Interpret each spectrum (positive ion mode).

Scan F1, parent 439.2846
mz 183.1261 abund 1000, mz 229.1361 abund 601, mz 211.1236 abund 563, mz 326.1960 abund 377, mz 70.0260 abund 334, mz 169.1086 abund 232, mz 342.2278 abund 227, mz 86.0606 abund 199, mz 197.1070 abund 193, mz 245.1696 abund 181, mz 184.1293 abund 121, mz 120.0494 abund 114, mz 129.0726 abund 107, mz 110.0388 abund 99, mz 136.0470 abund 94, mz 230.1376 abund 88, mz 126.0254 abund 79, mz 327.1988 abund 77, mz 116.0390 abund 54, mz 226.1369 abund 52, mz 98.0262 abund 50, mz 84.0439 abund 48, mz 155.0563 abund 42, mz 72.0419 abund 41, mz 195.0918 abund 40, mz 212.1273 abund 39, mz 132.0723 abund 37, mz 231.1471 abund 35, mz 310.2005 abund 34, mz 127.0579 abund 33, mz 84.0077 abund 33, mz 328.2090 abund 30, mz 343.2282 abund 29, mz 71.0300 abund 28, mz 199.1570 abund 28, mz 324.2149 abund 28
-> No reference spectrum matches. No formula scored well. Low-mass fragments fit 169.1086 C7H13N4O+, 86.0606 C4H8NO+. RT 186 s.

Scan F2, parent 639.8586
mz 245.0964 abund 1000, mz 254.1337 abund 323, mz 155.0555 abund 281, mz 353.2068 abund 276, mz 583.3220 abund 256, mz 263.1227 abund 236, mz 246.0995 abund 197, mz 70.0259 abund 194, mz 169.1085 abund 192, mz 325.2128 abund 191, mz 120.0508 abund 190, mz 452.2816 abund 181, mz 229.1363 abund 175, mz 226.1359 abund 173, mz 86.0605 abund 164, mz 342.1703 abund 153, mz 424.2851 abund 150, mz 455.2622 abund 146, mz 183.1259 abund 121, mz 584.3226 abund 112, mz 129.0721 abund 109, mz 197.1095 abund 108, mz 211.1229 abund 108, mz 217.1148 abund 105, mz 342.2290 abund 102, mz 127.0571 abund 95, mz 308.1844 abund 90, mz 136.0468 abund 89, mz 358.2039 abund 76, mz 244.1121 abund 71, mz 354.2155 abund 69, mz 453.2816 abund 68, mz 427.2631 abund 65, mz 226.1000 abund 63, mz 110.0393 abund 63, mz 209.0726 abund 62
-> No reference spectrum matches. No formula scored well. Low-mass fragments fit 169.1085 C7H13N4O+, 86.0605 C4H8NO+. RT 208 s.

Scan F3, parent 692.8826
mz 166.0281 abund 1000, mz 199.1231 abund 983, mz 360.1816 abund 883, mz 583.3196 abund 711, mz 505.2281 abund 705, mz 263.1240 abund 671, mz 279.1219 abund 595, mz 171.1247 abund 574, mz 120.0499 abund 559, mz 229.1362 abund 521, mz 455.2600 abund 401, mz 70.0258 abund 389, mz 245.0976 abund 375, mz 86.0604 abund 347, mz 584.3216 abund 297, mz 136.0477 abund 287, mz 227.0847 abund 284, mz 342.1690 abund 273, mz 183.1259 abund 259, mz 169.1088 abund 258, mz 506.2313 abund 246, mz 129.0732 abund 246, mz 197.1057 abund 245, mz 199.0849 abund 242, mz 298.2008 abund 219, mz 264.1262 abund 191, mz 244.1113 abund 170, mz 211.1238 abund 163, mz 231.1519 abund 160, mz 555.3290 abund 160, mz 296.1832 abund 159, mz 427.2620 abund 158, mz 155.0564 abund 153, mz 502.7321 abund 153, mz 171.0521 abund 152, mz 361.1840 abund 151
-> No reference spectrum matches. No formula scored well. Low-mass fragments fit 169.1088 C7H13N4O+, 86.0604 C4H8NO+. RT 210 s.

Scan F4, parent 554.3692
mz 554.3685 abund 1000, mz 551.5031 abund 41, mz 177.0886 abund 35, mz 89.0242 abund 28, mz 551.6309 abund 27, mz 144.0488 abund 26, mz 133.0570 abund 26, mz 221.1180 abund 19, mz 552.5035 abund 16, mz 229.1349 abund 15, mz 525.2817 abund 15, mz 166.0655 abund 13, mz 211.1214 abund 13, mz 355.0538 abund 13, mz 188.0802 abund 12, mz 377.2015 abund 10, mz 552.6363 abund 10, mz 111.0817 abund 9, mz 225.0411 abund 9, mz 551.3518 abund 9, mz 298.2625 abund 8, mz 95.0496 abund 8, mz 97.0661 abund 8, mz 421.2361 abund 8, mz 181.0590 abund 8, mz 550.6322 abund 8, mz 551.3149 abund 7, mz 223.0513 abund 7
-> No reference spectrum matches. No formula scored well. Low-mass fragments fit 166.0655 C12H8N+, 95.0496 C6H7O+. RT 402 s.

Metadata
Organism or sample type: Staphylococcus sp.
Instrument: impact HD
Setting: human skin isolate
Extract: SPE HLB, 100% MeOH elution
Material: culture extract of skin isolate
Medium: TSB
Study: Human Skin Microbiome Isolates
